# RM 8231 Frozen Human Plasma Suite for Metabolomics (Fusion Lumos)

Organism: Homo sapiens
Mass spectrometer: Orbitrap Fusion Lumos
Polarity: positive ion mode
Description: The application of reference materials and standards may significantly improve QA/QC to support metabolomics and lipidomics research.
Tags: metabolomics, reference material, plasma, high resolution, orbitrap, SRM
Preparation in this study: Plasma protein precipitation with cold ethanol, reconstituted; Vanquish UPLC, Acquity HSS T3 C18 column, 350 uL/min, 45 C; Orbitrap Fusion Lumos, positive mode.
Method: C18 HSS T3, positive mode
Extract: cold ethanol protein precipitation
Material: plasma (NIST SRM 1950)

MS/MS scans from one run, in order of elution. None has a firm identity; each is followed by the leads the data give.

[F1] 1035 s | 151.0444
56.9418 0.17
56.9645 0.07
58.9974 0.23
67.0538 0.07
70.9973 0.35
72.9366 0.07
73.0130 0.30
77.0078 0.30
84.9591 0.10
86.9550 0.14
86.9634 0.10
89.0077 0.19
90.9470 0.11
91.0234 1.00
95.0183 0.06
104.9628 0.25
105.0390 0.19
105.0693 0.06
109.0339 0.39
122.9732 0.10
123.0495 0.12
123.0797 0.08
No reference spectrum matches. Formula: undetermined. Mass differences fit CO to 123.0495, C2H2O to 109.0339, CH2O2 to 105.0390, C2H4O2 to 91.0234. Fragments with one fitting formula: 105.0693 C8H9+.

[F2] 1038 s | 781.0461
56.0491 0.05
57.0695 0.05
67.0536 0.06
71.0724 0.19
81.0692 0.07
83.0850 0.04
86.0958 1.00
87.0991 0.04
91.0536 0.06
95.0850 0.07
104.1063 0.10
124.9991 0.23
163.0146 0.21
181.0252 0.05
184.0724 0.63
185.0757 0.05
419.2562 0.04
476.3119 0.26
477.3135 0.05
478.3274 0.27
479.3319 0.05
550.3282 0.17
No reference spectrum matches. Formula: undetermined. Fragments with one fitting formula: 104.1063 C5H14NO+, 95.0850 C7H11+, 91.0536 C7H7+, 86.0958 C5H12N+, 81.0692 C6H9+, 67.0536 C5H7+, 57.0695 C4H9+.

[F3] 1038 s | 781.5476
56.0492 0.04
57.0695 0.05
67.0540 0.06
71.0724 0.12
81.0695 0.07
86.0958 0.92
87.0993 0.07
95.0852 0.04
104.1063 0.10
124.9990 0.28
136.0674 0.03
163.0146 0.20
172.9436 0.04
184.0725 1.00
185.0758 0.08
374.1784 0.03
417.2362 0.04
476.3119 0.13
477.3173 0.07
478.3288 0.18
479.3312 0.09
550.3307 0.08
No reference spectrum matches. Formula: undetermined. Fragments with one fitting formula: 104.1063 C5H14NO+, 86.0958 C5H12N+, 81.0695 C6H9+, 67.0540 C5H7+.

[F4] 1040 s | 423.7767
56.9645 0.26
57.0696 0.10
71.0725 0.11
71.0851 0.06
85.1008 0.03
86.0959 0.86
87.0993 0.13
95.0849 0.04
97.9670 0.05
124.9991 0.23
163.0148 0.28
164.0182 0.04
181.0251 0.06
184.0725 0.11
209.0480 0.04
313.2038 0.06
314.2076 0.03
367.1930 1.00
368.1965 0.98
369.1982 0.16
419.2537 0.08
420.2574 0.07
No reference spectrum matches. Formula: undetermined. Fragments with one fitting formula: 86.0959 C5H12N+, 71.0851 C5H11+, 57.0696 C4H9+.

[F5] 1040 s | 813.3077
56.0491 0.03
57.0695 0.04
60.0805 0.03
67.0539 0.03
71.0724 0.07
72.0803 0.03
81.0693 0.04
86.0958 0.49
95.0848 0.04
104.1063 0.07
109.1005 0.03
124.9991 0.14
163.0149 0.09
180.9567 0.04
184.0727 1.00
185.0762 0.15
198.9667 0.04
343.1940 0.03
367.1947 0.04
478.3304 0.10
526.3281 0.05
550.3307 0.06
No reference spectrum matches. Formula: undetermined. Fragments with one fitting formula: 104.1063 C5H14NO+, 86.0958 C5H12N+.

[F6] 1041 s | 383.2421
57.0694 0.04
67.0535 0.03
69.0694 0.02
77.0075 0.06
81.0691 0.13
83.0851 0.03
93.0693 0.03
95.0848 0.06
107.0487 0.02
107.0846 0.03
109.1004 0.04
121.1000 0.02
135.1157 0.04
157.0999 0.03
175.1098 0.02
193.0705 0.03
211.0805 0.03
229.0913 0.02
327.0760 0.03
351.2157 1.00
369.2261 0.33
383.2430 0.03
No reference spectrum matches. Formula: undetermined. Mass differences fit CH4O to 351.2157. Fragments with one fitting formula: 95.0848 C7H11+, 81.0691 C6H9+.

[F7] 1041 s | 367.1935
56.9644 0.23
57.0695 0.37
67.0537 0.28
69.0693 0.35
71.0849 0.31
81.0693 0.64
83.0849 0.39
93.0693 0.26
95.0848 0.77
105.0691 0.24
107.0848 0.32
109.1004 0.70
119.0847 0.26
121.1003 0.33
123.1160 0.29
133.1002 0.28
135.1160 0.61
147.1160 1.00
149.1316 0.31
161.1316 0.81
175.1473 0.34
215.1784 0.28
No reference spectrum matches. Ranked ion formulas (unconfirmed): C20H31O4S+ (score 0.36, explains 100%). Fragments with one fitting formula: 161.1316 C12H17+, 149.1316 C11H17+, 147.1160 C11H15+, 135.1160 C10H15+, 133.1002 C10H13+, 123.1160 C9H15+, 121.1003 C9H13+, 119.0847 C9H11+, 109.1004 C8H13+, 107.0848 C8H11+, 105.0691 C8H9+, 95.0848 C7H11+, 93.0693 C7H9+, 83.0849 C6H11+, 81.0693 C6H9+, 71.0849 C5H11+, 69.0693 C5H9+, 67.0537 C5H7+, 57.0695 C4H9+.

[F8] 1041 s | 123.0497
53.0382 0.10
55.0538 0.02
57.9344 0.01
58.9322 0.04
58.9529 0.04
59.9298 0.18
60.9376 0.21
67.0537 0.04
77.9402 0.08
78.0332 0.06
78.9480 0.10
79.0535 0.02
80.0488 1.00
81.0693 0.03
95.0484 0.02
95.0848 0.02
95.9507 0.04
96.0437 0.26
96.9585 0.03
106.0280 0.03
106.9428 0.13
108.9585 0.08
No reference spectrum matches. Formula: undetermined.

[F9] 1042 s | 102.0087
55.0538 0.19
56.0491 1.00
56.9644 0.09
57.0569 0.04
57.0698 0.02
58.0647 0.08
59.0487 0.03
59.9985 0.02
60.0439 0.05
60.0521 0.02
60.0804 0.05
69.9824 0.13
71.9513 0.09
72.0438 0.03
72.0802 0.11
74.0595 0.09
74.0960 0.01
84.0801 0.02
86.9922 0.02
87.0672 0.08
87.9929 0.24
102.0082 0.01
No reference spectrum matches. Formula: undetermined. Mass differences fit CH4O to 69.9824.

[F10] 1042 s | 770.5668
57.0694 0.01
60.0803 0.03
67.0538 0.01
71.0725 0.01
71.0849 0.01
81.0691 0.01
86.0957 0.13 [C5H12N+]
95.0848 0.01
104.1063 0.02
124.9990 0.07 [C2H6O4P+]
146.9810 0.12
184.0726 1.00 [C5H15NO4P+]
646.4890 0.05
Best ion formula, uncertain: C43H81NO8P+.

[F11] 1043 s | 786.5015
57.0694 0.03
60.0803 0.03
67.0536 0.02
69.0692 0.02
71.0723 0.03
71.0849 0.02
79.0537 0.03
81.0692 0.03
86.0958 0.22 [C5H12N+]
91.0535 0.02
93.0692 0.02
95.0849 0.03
104.1063 0.04
120.9654 0.10
124.9991 0.09
146.9810 0.07 [C2H5NaO4P+]
164.0076 0.08 [C2H8NNaO4P+]
184.0726 1.00
185.0758 0.11
198.9672 0.02
367.1939 0.02
645.4860 0.05
Best ion formula, uncertain: C43H74NNaO8P+. Likely class: Glycerophospholipids.

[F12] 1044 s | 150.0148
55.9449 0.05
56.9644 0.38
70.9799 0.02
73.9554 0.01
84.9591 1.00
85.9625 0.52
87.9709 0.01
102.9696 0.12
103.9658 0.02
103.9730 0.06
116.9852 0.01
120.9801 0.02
Likely inorganic or metal-containing ion.

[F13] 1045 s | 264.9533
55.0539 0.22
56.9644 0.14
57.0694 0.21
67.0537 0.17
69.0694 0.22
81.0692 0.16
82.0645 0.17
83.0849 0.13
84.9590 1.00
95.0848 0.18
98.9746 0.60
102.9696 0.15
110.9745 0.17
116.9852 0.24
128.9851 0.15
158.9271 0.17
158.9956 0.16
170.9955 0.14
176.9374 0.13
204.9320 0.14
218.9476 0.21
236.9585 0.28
Likely inorganic or metal-containing ion. A better scan would help confirm this.

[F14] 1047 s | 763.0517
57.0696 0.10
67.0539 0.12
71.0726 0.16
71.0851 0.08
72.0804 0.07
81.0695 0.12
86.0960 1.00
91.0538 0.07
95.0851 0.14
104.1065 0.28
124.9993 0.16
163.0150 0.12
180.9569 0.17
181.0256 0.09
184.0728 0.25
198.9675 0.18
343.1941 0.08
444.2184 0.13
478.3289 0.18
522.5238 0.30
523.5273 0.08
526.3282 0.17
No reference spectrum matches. Formula: undetermined. Fragments with one fitting formula: 104.1065 C5H14NO+, 95.0851 C7H11+, 91.0538 C7H7+, 86.0960 C5H12N+, 81.0695 C6H9+, 72.0804 C4H10N+, 71.0851 C5H11+, 67.0539 C5H7+, 57.0696 C4H9+. Commonly read as 104.1065 (choline), though other structures fit.

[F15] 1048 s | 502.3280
55.0541 0.04
67.0540 0.07 [C5H7+]
69.0696 0.03
71.0726 0.08
81.0695 0.08 [C6H9+]
86.0960 1.00 [C5H12N+]
91.0571 0.03
93.0695 0.03
95.0851 0.08 [C7H11+]
104.1066 0.06 [C5H14NO+]
109.1007 0.04 [C8H13+]
124.9994 0.23 [C2H6O4P+]
149.0447 0.03
163.0150 0.32 [C5H8O4P+]
167.0546 0.06
181.0255 0.07 [C5H10O5P+]
184.0729 0.08 [C5H15NO4P+]
264.2679 0.04
299.0611 0.10
344.9770 0.02
443.2542 0.14
502.3277 0.82 [C26H49NO6P+ precursor]
C26H49NO6P+; most likely C26H48NO6P as [M+H]+. No structure assigned. Likely class: Glycerophospholipids.

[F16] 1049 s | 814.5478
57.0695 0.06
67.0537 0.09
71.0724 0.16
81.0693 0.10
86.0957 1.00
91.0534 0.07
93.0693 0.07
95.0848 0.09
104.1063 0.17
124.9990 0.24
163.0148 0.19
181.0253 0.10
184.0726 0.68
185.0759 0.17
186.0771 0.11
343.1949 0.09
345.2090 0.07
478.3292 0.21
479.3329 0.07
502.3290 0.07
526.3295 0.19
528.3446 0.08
Best ion formula, uncertain: C44H79NO10P+. The selected precursor is its M+2 isotope peak.

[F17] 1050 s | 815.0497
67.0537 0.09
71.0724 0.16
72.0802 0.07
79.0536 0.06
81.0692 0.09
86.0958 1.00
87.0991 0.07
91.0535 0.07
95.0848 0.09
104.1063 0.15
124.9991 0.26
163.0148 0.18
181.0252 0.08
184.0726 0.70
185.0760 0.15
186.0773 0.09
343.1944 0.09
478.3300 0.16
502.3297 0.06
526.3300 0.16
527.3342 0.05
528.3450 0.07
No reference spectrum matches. Formula: undetermined. Fragments with one fitting formula: 104.1063 C5H14NO+, 95.0848 C7H11+, 91.0535 C7H7+, 86.0958 C5H12N+, 81.0692 C6H9+, 79.0536 C6H7+, 72.0802 C4H10N+, 67.0537 C5H7+. Commonly read as 104.1063 (choline), though other structures fit.

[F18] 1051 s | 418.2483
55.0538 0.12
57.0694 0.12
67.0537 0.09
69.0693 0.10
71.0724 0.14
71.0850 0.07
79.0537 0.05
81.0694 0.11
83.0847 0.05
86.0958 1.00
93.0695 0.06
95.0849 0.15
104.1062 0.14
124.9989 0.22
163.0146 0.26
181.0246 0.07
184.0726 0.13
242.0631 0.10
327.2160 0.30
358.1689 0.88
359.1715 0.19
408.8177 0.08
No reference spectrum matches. Formula: undetermined. Fragments with one fitting formula: 104.1062 C5H14NO+, 95.0849 C7H11+, 93.0695 C7H9+, 86.0958 C5H12N+, 83.0847 C6H11+, 81.0694 C6H9+, 79.0537 C6H7+, 71.0850 C5H11+, 69.0693 C5H9+, 67.0537 C5H7+, 57.0694 C4H9+, 55.0538 C4H7+.

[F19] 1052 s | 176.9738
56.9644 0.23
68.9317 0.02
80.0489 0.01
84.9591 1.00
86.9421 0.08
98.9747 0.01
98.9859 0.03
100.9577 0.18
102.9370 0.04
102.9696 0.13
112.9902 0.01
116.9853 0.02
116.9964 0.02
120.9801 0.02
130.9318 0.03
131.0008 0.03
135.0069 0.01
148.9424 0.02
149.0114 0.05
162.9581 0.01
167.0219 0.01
Likely inorganic or metal-containing ion.

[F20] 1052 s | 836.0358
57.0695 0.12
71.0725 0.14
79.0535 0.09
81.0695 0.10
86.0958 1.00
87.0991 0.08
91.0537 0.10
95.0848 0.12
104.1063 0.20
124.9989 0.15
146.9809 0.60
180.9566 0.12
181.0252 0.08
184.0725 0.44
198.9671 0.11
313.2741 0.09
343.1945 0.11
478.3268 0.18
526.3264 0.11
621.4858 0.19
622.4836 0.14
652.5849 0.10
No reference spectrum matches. Formula: undetermined. Fragments with one fitting formula: 104.1063 C5H14NO+, 95.0848 C7H11+, 91.0537 C7H7+, 86.0958 C5H12N+, 81.0695 C6H9+, 79.0535 C6H7+, 57.0695 C4H9+. Commonly read as 104.1063 (choline), though other structures fit.

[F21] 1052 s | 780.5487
55.0538 0.04
56.0492 0.03
67.0536 0.08 [C5H7+]
69.0693 0.08 [C5H9+]
71.0723 0.07
81.0692 0.10 [C6H9+]
83.0846 0.06 [C6H11+]
86.0957 0.49 [C5H12N+]
93.0693 0.03
95.0846 0.08 [C7H11+]
97.1005 0.05 [C7H13+]
104.1063 0.04 [C5H14NO+]
109.1005 0.04 [C8H13+]
121.1003 0.04
124.9995 0.03
135.1158 0.04 [C10H15+]
146.9808 1.00 [C2H5NaO4P+]
184.0723 0.17
575.5016 0.13
597.4835 0.30 [C39H65O4+]
721.4757 0.08
780.5401 0.05 [C42H80NNaO8P+ precursor]
C42H80NNaO8P+; most likely C42H80NO8P as [M+Na]+. No structure assigned. Likely class: Glycerophospholipids.

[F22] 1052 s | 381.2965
57.0694 0.26 [C4H9+]
67.0538 0.08 [C5H7+]
69.0692 0.13 [C5H9+]
71.0849 0.18 [C5H11+]
79.0537 0.08 [C6H7+]
81.0691 1.00 [C6H9+]
83.0849 0.14 [C6H11+]
85.1005 0.08 [C6H13+]
93.0689 0.11 [C7H9+]
95.0847 0.30 [C7H11+]
97.1007 0.12 [C7H13+]
107.0483 0.15 [C7H7O+]
107.0848 0.13 [C8H11+]
109.1004 0.21 [C8H13+]
121.1003 0.10 [C9H13+]
135.1160 0.18 [C10H15+]
157.1001 0.15
161.0950 0.08
175.1097 0.10
247.2411 0.16 [C18H31+]
327.0770 0.24
365.3191 0.09
Probably MG 18:0, C21H42O4, as [M+Na]+. This ion alone may not settle the call.
